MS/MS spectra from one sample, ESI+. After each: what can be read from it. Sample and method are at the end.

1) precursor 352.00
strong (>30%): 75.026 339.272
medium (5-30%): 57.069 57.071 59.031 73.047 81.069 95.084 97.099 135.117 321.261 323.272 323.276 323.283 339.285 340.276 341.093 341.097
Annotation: Low-mass fragments fit 135.117 C10H15+, 57.069 C4H9+. Retention time: 1015 s.

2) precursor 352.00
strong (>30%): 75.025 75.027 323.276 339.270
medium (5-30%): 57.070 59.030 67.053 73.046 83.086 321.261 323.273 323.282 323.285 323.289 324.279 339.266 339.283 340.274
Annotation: Low-mass fragments fit 57.070 C4H9+. Retention time: 1013 s.

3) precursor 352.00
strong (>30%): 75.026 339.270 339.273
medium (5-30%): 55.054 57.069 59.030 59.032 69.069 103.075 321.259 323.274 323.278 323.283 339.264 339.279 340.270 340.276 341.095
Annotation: Low-mass fragments fit 57.069 C4H9+, 55.054 C4H7+. Retention time: 1018 s.

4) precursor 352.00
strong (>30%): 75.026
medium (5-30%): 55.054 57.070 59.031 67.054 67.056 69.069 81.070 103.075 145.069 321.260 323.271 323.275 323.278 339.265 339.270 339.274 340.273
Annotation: Low-mass fragments fit 103.075 C5H11O2+, 81.070 C6H9+, 57.070 C4H9+, 55.054 C4H7+. Retention time: 1019 s.

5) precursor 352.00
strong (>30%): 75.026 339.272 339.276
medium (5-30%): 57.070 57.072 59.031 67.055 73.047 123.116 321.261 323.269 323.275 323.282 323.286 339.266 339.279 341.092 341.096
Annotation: Low-mass fragments fit 67.055 C5H7+, 57.070 C4H9+. Retention time: 1014 s.

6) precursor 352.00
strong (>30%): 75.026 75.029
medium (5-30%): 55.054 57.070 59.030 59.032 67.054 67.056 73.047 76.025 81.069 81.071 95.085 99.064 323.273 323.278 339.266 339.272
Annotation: Low-mass fragments fit 57.070 C4H9+, 55.054 C4H7+. Retention time: 1016 s.

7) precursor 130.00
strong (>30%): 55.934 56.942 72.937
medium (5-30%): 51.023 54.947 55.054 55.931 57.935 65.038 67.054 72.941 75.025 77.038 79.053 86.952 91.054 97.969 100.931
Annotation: Not annotated. Retention time: 1016 s.

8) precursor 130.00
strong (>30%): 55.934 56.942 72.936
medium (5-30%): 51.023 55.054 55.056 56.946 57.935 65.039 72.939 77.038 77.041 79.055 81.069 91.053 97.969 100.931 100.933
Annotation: No confident match or formula. Retention time: 1018 s.

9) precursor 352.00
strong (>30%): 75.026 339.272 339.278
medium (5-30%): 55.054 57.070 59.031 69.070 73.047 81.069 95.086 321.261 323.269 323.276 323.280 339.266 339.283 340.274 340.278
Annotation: Low-mass fragments fit 95.086 C7H11+, 69.070 C5H9+, 57.070 C4H9+, 55.054 C4H7+. Retention time: 1012 s.

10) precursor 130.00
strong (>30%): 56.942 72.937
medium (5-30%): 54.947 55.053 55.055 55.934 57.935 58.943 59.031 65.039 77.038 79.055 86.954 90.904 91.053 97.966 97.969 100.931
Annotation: Unassigned. Retention time: 1019 s.

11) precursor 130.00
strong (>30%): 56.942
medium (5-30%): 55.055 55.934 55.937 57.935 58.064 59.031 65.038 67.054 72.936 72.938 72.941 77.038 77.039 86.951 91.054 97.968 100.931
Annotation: Unknown. Retention time: 1014 s.

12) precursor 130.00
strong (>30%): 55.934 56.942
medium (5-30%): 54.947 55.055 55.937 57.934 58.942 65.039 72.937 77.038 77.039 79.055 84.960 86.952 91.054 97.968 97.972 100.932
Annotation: No confident match or formula. Retention time: 1017 s.

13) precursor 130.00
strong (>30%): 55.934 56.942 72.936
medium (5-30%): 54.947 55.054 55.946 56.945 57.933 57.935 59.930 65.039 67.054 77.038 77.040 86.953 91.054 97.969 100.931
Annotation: Unassigned. Retention time: 1013 s.

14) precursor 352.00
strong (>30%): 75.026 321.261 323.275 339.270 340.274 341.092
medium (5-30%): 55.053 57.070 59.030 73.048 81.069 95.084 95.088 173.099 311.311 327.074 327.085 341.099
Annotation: Low-mass fragments fit 57.070 C4H9+. Retention time: 1017 s.

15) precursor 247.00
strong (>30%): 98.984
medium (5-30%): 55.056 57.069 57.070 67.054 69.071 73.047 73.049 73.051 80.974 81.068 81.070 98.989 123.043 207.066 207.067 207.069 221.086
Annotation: Unknown. Retention time: 1019 s.

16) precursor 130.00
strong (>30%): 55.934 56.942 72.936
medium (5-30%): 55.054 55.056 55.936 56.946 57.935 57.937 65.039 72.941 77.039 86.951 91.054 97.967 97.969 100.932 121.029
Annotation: No confident match or formula. Retention time: 1019 s.

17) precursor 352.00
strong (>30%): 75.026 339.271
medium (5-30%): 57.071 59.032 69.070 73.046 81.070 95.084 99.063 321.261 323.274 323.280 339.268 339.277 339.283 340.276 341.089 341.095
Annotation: Low-mass fragments fit 81.070 C6H9+, 69.070 C5H9+. Retention time: 1013 s.

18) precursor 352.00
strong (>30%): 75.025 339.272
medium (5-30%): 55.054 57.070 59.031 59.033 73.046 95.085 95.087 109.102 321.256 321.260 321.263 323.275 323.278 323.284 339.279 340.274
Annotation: Low-mass fragments fit 57.070 C4H9+, 55.054 C4H7+. Retention time: 1016 s.

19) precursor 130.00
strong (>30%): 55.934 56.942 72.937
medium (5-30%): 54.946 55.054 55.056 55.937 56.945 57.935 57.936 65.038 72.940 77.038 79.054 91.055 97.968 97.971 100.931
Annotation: Unknown. Retention time: 1013 s.

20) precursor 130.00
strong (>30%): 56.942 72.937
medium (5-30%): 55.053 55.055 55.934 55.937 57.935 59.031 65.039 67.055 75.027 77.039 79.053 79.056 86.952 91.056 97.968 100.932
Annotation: No annotation. Retention time: 1014 s.

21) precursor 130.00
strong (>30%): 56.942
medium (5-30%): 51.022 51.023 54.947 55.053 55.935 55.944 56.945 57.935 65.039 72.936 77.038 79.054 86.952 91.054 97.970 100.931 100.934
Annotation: Unknown. Retention time: 1017 s.

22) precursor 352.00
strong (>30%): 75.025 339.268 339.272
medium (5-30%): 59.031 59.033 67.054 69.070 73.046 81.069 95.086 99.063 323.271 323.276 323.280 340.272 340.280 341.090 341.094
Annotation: Low-mass fragments fit 95.086 C7H11+, 69.070 C5H9+. Retention time: 1015 s.

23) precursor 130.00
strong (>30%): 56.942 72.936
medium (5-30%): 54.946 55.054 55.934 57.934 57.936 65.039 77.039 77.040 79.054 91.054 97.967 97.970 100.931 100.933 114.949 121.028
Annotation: Unknown. Retention time: 1015 s.

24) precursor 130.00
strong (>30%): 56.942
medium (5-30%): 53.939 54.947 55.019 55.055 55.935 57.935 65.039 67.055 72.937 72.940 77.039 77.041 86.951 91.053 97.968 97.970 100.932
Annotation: No annotation. Retention time: 1016 s.

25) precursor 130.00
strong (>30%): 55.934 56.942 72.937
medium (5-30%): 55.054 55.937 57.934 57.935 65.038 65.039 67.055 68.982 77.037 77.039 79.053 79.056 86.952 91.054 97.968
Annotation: No confident match or formula. Retention time: 1012 s.

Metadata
Method: in-house method, reversed-phase LC-HRMS
Run type: blank
